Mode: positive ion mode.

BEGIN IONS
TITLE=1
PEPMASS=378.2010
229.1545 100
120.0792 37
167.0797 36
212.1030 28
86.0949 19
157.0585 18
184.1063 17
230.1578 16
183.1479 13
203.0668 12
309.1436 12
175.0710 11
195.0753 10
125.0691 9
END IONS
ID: Likely magnesium adduct ion: MgC18H30N2O5+. RT 230 s.

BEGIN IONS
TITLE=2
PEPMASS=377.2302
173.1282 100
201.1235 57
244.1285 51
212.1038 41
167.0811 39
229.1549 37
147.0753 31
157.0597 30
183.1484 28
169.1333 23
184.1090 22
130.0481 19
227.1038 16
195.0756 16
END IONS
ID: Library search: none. Formula: undetermined. RT 227 s.

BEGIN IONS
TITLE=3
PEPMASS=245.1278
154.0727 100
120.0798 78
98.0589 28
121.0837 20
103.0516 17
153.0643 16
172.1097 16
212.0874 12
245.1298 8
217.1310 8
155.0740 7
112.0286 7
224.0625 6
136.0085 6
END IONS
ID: [M+H]+ of C14H16N2O2; a weak lead is cyclo(L-Phe-D-Pro), O=C1NC(Cc2ccccc2)C(=O)N2CCCC12 or something close to it. RT 220 s.
Annotated peaks: 98.0589: C5H8NO+ (C9H9NO lost); 120.0798: C8H10N+ (C6H7NO2 lost); 153.0643: C7H9N2O2+ (C7H8 lost); 172.1097: C12H14N+ (C2H3NO2 lost); 217.1310: C13H17N2O+ (CO lost); 245.1298: C14H17N2O2+ (precursor)
Structure candidates for C14H16N2O2 [M+H]+, most likely first: cyclo(L-Phe-D-Pro), O=C1NC(Cc2ccccc2)C(=O)N2CCCC12 0.57; not listed 0.43

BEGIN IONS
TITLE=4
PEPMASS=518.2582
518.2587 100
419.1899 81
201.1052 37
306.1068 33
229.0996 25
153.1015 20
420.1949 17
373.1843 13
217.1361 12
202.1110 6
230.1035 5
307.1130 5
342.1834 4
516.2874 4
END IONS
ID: Ion C23H37N5NaO7+, likely [M+Na]+ of C23H37N5O7; structure open. A better scan would help confirm this. RT 224 s.
Annotated peaks: 153.1015: C8H13N2O+; 518.2587: C23H37N5NaO7+ (precursor)

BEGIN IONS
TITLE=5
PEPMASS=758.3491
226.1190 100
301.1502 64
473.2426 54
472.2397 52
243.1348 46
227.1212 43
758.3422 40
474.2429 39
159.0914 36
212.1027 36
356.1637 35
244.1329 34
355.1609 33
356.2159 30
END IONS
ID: Ion C34H48N9O11+, likely [M+H]+ of C34H47N9O11; structure open. RT 233 s.
Annotated peaks: 159.0914: C10H11N2+; 212.1027: C9H14N3O3+; 244.1329: C15H18NO2+; 758.3422: C34H48N9O11+ (precursor)

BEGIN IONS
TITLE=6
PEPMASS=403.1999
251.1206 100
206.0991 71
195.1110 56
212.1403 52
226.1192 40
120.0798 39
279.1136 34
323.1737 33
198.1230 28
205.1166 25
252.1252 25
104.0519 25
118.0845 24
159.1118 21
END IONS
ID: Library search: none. Formula: undetermined. By mass alone: 118.0845 C5H12NO2+. RT 223 s.

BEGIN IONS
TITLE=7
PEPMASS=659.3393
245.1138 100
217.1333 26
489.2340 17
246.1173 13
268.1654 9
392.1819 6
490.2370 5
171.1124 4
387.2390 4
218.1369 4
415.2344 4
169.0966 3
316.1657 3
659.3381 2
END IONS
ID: [M+H]+ of C32H46N6O9; probably CC(NC(=O)C(N)C(C)C)C(=O)N1CCCC1C(=O)NC(Cc1ccccc1)C(=O)N1CCCC1C(=O)NC(CCC(=O)O)C(=O)O or a near isomer. RT 218 s.
Annotated peaks: 171.1124: C8H15N2O2+; 217.1333: C13H17N2O+; 268.1654: C13H22N3O3+; 659.3381: C32H47N6O9+ (precursor)
Structure candidates for C32H46N6O9 [M+H]+, most likely first: CC(NC(=O)C(N)C(C)C)C(=O)N1CCCC1C(=O)NC(Cc1ccccc1)C(=O)N1CCCC1C(=O)NC(CCC(=O)O)C(=O)O 0.80; not listed 0.20

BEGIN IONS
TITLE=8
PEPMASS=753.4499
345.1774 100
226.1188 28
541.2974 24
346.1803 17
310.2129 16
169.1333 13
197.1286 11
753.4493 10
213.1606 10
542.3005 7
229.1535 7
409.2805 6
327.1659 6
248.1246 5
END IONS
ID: Ion C35H61N8O10+, likely [M+H]+ of C35H60N8O10; structure open. RT 213 s.
Annotated peaks: 169.1333: C9H17N2O+; 197.1286: C10H17N2O2+; 229.1535: C11H21N2O3+; 753.4493: C35H61N8O10+ (precursor)
Structure candidates for C35H60N8O10 [M+H]+, most likely first: CC(C)CC(NC(=O)C(N)C(C)C)C(=O)N1CCCC1C(=O)NC(C(=O)N1CCCC1C(=O)NC(CCC(N)=O)C(=O)NC(C(=O)O)C(C)O)C(C)C (in silico) 0.06; CCC(C)C(NC(=O)C(N)C(C)C)C(=O)N1CCCC1C(=O)NC(C(=O)N1CCCC1C(=O)NC(CCC(N)=O)C(=O)NC(C(=O)O)C(C)O)C(C)C (in silico) 0.04; not listed 0.90

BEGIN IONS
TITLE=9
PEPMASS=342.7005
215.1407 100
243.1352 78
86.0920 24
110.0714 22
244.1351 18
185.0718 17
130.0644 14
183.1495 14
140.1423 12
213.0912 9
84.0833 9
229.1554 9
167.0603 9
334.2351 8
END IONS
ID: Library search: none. Formula: undetermined. By mass alone: 140.1423 C9H18N+, 130.0644 C9H8N+. RT 222 s.

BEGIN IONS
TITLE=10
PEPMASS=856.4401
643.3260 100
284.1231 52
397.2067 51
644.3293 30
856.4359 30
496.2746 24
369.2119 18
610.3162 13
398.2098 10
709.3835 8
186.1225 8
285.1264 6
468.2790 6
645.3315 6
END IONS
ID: Ion C37H62N9O14+, likely [M+H]+ of C37H61N9O14; structure open. RT 208 s.
Annotated peaks: 186.1225: C8H16N3O2+; 856.4359: C37H62N9O14+ (precursor)
Structure candidates for C37H61N9O14 [M+H]+, most likely first: CCC(C)C(NC(=O)C(CCC(=O)O)NC(=O)CNC(=O)C1CCCN1C(=O)C(NC(=O)C(N)CC(N)=O)C(C)C)C(=O)NC(C(=O)NC(CCC(=O)O)C(=O)O)C(C)C (in silico) 0.07; CC(C)CC(NC(=O)C(CCC(=O)O)NC(=O)CNC(=O)C1CCCN1C(=O)C(NC(=O)C(N)CC(N)=O)C(C)C)C(=O)NC(C(=O)NC(CCC(=O)O)C(=O)O)C(C)C (in silico) 0.04; not listed 0.89

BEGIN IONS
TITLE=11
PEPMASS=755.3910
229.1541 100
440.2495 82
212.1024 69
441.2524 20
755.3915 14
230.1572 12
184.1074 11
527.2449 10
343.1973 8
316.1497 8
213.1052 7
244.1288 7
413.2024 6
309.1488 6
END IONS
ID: Ion C33H55N8O12+, likely [M+H]+ of C33H54N8O12; structure open. RT 228 s.
Annotated peaks: 184.1074: C8H14N3O2+; 212.1024: C9H14N3O3+; 229.1541: C11H21N2O3+; 755.3915: C33H55N8O12+ (precursor)

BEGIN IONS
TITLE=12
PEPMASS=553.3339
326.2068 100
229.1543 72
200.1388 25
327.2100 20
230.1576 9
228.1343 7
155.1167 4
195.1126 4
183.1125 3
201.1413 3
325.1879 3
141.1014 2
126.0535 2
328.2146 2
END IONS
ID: [M+H]+ of C26H44N6O7; a weak lead is CCC(C)C(NC(=O)C(N)CC(N)=O)C(=O)N1CCCC1C(=O)N1CCCC1C(=O)NC(CC(C)C)C(=O)O or something close to it. RT 230 s.
Annotated peaks: 155.1167: C8H15N2O+; 200.1388: C9H18N3O2+; 229.1543: C11H21N2O3+; 326.2068: C16H28N3O4+
Structure candidates for C26H44N6O7 [M+H]+, most likely first: CCC(C)C(NC(=O)C(N)CC(N)=O)C(=O)N1CCCC1C(=O)N1CCCC1C(=O)NC(CC(C)C)C(=O)O 0.30; CCC(C)C(NC(=O)C1CCCN1C(=O)C1CCCN1C(=O)C(NC(=O)C(N)CC(N)=O)C(C)CC)C(=O)O (in silico) 0.10; not listed 0.60

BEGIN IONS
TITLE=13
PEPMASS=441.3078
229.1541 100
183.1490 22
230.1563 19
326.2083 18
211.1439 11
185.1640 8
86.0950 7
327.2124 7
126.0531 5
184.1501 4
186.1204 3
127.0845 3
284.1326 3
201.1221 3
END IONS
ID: Ion C22H41N4O5+, likely [M+H]+ of C22H40N4O5; structure open. RT 225 s.
Annotated peaks: 86.0950: C5H12N+; 183.1490: C10H19N2O+; 185.1640: C10H21N2O+; 211.1439: C11H19N2O2+; 229.1541: C11H21N2O3+

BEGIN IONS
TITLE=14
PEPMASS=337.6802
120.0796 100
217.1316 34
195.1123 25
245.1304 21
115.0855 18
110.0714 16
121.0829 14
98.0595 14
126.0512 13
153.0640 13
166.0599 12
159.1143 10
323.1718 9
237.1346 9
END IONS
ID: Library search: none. Formula: undetermined. By mass alone: 115.0855 C5H11N2O+. RT 233 s.

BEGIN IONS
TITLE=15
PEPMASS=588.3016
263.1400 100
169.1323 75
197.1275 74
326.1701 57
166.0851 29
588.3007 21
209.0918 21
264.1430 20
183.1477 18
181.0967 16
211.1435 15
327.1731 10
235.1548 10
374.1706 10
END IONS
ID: [M+H]+ of C29H41N5O8; probably CC(C)C(NC(=O)C1CCCN1)C(=O)NC(CCC(=O)O)C(=O)N1CCCC1C(=O)NC(Cc1ccccc1)C(=O)O or a near isomer. RT 224 s.
Annotated peaks: 166.0851: C9H12NO2+; 169.1323: C9H17N2O+; 181.0967: C9H13N2O2+; 183.1477: C10H19N2O+; 197.1275: C10H17N2O2+; 209.0918: C10H13N2O3+; 211.1435: C11H19N2O2+; 326.1701: C15H24N3O5+; 374.1706: C19H24N3O5+; 588.3007: C29H42N5O8+ (precursor)
Structure candidates for C29H41N5O8 [M+H]+, most likely first: CC(C)C(NC(=O)C1CCCN1)C(=O)NC(CCC(=O)O)C(=O)N1CCCC1C(=O)NC(Cc1ccccc1)C(=O)O 0.79; not listed 0.21

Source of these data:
Organism: Staphylococcus aureus
Instrument: impact
Time: 2.25 h
Strain: D592
Method: positive polarity, MS2
Medium: CA-MHB
Study: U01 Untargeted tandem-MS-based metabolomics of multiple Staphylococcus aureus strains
